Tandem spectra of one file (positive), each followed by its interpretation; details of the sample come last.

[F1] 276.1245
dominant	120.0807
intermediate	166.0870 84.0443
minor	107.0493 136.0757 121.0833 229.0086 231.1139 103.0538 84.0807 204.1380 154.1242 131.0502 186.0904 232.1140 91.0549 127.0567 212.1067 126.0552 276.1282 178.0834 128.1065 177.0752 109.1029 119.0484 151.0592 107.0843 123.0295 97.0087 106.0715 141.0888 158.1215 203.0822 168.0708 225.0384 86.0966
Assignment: By mass alone: 136.0757 C8H10NO+, 120.0807 C8H10N+, 107.0493 C7H7O+, 103.0538 C8H7+, 84.0443 C4H6NO+. Possible markers: 120.0807 (phenylalanine immonium), 84.0443 (glutamate or glutamine fragment). No formula scored well. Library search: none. Observed at 157 s.

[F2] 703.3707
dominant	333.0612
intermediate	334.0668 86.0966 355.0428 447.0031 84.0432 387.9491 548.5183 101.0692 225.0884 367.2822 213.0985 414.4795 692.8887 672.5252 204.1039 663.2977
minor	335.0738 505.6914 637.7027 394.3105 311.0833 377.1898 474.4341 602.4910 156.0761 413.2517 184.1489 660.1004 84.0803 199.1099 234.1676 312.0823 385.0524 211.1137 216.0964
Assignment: By mass alone: 156.0761 C6H10N3O2+, 86.0966 C5H12N+, 84.0803 C5H10N+. Possible markers: 86.0966 (leucine or isoleucine immonium). No formula scored well. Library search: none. Observed at 205 s.

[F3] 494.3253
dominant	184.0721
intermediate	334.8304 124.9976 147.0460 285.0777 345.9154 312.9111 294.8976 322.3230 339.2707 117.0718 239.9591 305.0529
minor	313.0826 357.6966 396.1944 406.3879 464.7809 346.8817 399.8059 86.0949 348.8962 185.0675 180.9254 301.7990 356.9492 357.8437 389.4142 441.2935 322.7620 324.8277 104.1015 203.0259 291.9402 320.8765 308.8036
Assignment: Tentative composition C24H49NO7P+. Observed at 346 s.

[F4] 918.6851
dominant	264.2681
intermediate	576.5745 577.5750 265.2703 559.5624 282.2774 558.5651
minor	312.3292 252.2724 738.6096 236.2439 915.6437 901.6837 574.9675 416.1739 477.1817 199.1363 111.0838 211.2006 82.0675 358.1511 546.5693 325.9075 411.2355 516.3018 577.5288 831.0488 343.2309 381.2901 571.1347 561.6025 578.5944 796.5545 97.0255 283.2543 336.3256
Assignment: Peaks explained: 738.6096 C40H84NO10+, 264.2681 C18H34N+. [M+H]+ of Hex2Cer 38:1;O2, C50H95NO13. Observed at 400 s.

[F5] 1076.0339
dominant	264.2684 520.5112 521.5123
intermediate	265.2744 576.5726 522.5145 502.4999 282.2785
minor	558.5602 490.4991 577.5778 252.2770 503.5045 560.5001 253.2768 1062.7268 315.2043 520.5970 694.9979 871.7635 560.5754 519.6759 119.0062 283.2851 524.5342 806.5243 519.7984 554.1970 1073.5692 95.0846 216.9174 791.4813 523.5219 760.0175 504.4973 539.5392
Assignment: The ion is C68H135N2O6+. Another ion of the same compound would help confirm this. Some main peaks are unassigned, so the spectrum may be mixed. Observed at 413 s.

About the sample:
MS platform: maXis
Study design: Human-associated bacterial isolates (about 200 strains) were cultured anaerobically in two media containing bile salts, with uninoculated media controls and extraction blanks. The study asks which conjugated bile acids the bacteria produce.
Time: 72 h anaerobic incubation
Run type: medium control
Method: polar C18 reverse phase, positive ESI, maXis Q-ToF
Extract: methanol
Project: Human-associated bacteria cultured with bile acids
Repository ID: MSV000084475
